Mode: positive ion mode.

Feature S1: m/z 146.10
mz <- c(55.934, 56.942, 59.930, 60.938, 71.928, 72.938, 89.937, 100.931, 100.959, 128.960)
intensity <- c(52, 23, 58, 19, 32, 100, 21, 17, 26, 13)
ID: Reads as inorganic or metal-containing ion. Retention 8 s.

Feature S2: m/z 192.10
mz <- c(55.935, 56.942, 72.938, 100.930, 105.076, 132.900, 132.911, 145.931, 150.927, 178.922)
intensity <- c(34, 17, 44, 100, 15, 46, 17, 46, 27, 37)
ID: Reads as inorganic or metal-containing ion. Retention 8 s.

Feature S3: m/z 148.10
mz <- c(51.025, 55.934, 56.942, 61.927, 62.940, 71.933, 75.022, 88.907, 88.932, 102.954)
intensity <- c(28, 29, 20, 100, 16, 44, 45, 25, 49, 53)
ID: Reads as inorganic or metal-containing ion. This scan alone may not settle the call. Retention 8 s.

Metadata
Sample origin: Mus musculus
Instrument: ABI Sciex 5600 TripleTOF
Preparation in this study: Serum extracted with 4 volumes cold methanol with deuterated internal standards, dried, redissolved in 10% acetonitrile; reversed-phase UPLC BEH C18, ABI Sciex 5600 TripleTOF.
Sample: material: serum; genotype: wild type; treatment: PCB126; chromatography: Reversed phase; ACQUITY UPLC BEH C18 (100 x 2.1mm,1.7um)
Project: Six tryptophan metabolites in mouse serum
